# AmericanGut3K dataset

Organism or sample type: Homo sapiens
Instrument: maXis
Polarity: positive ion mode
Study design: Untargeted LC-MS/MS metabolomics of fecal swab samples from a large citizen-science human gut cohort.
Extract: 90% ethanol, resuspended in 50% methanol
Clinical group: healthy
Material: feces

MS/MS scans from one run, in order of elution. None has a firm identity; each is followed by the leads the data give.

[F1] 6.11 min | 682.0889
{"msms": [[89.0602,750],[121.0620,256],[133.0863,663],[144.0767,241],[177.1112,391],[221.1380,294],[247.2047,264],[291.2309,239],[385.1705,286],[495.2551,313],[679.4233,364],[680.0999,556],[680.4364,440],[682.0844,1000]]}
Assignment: By mass alone: 133.0863 C6H13O3+, 89.0602 C4H9O2+. No formula scored well. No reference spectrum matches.

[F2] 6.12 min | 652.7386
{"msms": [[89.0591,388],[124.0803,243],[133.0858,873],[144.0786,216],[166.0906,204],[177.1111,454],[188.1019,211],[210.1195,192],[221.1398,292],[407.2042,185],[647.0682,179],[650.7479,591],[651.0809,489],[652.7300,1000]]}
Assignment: By mass alone: 89.0591 C4H9O2+. No formula scored well. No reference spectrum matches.

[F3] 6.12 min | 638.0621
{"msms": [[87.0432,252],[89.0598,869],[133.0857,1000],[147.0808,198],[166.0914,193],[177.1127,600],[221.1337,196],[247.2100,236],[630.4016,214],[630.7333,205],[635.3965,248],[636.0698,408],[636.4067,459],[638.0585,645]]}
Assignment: By mass alone: 89.0598 C4H9O2+, 87.0432 C4H7O2+. No formula scored well. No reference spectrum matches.

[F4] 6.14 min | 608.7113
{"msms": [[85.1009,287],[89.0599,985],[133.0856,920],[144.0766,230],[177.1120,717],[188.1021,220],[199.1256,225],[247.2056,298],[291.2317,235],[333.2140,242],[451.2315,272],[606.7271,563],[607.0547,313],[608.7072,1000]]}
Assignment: By mass alone: 89.0599 C4H9O2+, 85.1009 C6H13+. No formula scored well. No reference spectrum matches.

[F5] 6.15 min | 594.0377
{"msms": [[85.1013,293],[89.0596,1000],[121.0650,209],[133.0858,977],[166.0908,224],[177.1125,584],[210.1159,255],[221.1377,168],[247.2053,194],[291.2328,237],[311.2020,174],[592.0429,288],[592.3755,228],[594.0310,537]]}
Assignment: By mass alone: 121.0650 C8H9O+, 89.0596 C4H9O2+, 85.1013 C6H13+. No formula scored well. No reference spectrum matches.

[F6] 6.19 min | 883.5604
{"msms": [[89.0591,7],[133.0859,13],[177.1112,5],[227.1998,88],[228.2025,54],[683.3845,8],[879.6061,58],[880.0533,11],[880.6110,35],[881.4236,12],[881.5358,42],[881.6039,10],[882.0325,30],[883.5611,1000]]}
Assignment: Tentatively CCCCCCCCCCCC(=O)OCCOCCOCCOCCOCCOCCOCCOCCOCCOCCOCCOCCOCCOCCOCCO or a related isomer (C42H84O17, [M+Na]+).

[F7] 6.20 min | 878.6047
{"msms": [[89.0602,54,"C4H9O2+"],[133.0868,112],[177.1103,32],[227.2009,1000,"C14H27O2+"],[228.2042,142],[861.5742,32],[878.6061,522,"C42H88NO17+ precursor"]]}
Assignment: [M+NH4]+ of C42H84O17; probably CCCCCCCCCCCC(=O)OCCOCCOCCOCCOCCOCCOCCOCCOCCOCCOCCOCCOCCOCCOCCO or a near isomer. Likely class: Fatty Acyls.
Structure candidates for C42H84O17 [M+NH4]+, most likely first: CCCCCCCCCCCC(=O)OCCOCCOCCOCCOCCOCCOCCOCCOCCOCCOCCOCCOCCOCCOCCO (76%); none of these (24%)

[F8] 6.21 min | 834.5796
{"msms": [[89.0596,70,"C4H9O2+"],[133.0857,119,"C6H13O3+"],[177.1117,37],[227.2005,1000,"C14H27O2+"],[228.2045,162],[817.5536,48,"C40H81O16+ loss of NH3"],[834.5783,583,"C40H84NO16+ precursor"]]}
Assignment: [M+NH4]+ of C40H80O16; probably CCCCCCCCCCCC(=O)OCCOCCOCCOCCOCCOCCOCCOCCOCCOCCOCCOCCOCCOCCO or a near isomer. Likely class: Fatty Acyls.
Structure candidates for C40H80O16 [M+NH4]+, most likely first: CCCCCCCCCCCC(=O)OCCOCCOCCOCCOCCOCCOCCOCCOCCOCCOCCOCCOCCOCCO (76%); none of these (24%)
